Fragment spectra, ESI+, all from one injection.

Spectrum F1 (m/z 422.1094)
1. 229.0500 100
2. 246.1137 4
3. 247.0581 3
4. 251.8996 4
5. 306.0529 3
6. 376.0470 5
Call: C19H20NO10+; most likely C19H16O10 as [M+NH4]+. No structure assigned. A better scan would help confirm this. Collision energy 20.
Peaks:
229.0500 C13H9O4+ loss of C6H11NO6
Candidates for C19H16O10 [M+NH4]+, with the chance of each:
0.07 urolithin A 8-O-glucuronide, O=C(O)C1OC(Oc2ccc3c(c2)c(=O)oc2cc(O)ccc23)C(O)C(O)C1O
0.03 O=C(O)C1OC(Oc2ccc3c(c2)oc(=O)c2cc(O)ccc23)C(O)C(O)C1O
0.03 O=C(O)C1OC(Oc2ccc3c(c2)oc(=O)c2ccc(O)cc23)C(O)C(O)C1O
0.87 other

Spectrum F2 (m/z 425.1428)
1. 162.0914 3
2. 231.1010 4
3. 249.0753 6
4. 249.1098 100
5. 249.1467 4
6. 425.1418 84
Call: Best ion formula, uncertain: C18H26NaO10+. Collision energy 20.
Peaks:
231.1010 C14H15O3+ loss of C4H11NaO7
249.0753 C13H13O5+ loss of C5H13NaO5
249.1098 C12H18NaO4+ loss of C6H8O6
249.1467 C13H22NaO3+ loss of C5H4O7
425.1418 precursor

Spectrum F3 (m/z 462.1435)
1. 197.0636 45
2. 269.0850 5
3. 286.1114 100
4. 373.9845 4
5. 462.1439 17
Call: Best ion formula, uncertain: C19H28NO10S+. Collision energy 20.
Peaks:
197.0636 C10H13O2S+
269.0850 C13H17O4S+ loss of C6H11NO6
286.1114 C13H20NO4S+ loss of C6H8O6
462.1439 precursor

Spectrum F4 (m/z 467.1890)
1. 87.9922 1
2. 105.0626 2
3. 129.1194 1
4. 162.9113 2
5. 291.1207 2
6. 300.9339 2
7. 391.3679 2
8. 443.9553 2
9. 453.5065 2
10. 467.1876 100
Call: Best ion formula, uncertain: C21H32NaO10+. A better scan would help confirm this. Collision energy 20.

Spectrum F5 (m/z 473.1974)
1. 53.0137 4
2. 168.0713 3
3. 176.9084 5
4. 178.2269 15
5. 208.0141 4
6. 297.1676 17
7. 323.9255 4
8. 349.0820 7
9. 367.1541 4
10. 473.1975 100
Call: Low-mass fragments fit 53.0137 C2HN2+. Collision energy 20.

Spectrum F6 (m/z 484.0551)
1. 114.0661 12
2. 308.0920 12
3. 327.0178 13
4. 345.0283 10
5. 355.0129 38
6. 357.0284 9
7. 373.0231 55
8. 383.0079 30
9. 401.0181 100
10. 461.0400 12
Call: Mass differences fit C5H7NO3 to 355.0129. Low-mass fragments fit 114.0661 C4H8N3O+. Ranked ion formulas (unconfirmed): C22H15ClN3O8+, score 0.10. Collision energy 20.

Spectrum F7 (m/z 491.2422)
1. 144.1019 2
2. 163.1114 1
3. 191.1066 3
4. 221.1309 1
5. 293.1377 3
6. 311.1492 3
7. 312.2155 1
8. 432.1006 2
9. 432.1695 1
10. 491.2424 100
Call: Mass differences fit C3H9N to 432.1695. Low-mass fragments fit 144.1019 C7H14NO2+. Collision energy 20.

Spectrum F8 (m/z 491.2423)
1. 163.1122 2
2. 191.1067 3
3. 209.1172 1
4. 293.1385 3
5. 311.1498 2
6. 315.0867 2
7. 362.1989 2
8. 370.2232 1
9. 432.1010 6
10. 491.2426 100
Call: Mass differences fit C5H7NO3 to 362.1989. Low-mass fragments fit 163.1122 C11H15O+. Collision energy 20.

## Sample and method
Species named by the depositors: Homo sapiens
Project: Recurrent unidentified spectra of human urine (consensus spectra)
